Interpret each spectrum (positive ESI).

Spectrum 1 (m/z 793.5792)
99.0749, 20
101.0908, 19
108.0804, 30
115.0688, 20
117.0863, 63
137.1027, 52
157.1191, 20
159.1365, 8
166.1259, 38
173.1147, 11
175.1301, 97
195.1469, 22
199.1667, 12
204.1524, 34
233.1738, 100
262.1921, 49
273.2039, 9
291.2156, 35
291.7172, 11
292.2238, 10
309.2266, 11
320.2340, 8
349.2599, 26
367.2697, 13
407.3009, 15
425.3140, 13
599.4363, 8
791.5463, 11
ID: Tentative composition C44H83NaO8P+. This ion alone may not settle the call. Some main peaks are unassigned, so the spectrum may be mixed. tR 379 s.

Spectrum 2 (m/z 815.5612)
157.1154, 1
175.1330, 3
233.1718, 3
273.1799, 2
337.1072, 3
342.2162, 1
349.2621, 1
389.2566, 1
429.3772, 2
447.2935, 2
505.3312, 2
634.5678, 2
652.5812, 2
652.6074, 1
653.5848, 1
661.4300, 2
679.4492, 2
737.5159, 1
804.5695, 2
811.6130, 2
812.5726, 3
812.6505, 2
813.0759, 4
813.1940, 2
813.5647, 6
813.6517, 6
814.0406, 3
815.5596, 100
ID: Tentative composition C46H81NaO8P+. This ion alone may not settle the call. tR 379 s.

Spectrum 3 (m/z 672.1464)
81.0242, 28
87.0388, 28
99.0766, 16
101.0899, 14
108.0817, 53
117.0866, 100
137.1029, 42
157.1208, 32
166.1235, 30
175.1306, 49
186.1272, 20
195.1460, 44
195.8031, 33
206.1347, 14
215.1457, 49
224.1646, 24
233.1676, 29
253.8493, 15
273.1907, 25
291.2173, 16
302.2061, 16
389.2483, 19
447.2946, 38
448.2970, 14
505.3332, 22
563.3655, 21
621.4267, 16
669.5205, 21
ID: By mass alone: 166.1235 C10H16NO+, 108.0817 C7H10N+. No confident formula. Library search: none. tR 379 s.

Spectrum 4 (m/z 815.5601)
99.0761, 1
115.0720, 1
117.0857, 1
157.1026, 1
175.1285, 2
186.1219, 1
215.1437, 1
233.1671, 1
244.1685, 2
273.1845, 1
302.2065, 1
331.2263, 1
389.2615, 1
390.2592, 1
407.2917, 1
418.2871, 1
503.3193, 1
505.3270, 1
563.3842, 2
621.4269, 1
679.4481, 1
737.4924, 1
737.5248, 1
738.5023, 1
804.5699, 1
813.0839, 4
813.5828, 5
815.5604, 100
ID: Tentative composition C46H81NaO8P+. This ion alone may not settle the call. tR 381 s.

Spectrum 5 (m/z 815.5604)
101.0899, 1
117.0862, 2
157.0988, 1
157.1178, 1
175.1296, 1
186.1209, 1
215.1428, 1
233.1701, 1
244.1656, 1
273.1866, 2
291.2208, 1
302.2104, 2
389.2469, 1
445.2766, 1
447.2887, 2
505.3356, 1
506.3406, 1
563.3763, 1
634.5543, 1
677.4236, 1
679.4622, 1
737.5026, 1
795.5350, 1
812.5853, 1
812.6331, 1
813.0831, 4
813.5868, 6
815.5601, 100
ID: Tentative composition C46H81NaO8P+. This ion alone may not settle the call. tR 381 s.

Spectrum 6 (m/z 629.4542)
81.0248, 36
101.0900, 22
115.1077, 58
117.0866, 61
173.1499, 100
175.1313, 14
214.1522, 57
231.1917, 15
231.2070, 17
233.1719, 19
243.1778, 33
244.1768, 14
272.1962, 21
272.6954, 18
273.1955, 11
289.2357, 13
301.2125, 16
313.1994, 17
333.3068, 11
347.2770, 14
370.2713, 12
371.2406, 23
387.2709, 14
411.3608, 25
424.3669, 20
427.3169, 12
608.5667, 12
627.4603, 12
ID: No confident formula. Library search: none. tR 382 s.

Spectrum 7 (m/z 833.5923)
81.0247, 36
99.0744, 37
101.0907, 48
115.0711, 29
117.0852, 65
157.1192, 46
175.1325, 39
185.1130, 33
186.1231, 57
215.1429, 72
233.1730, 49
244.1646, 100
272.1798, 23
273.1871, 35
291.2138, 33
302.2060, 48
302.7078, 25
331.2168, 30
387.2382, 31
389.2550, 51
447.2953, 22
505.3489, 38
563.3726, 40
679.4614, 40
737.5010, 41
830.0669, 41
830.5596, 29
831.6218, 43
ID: Tentative composition C48H83NO8P+. What was isolated is the M+1 isotope of that ion. tR 388 s.

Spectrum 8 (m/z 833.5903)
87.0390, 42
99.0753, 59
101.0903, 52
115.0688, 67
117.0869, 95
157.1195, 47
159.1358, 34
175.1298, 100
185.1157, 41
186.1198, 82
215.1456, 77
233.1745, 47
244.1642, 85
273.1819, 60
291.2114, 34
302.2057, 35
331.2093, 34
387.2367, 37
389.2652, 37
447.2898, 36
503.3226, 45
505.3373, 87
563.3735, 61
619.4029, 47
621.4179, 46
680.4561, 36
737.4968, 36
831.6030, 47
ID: Tentative composition C48H83NO8P+. What was isolated is the M+1 isotope of that ion. tR 388 s.

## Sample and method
Sample origin: Homo sapiens
MS platform: maXis
Sample metadata: material: skin; clinical group: healthy
Project: DrugMetabolism
Accession: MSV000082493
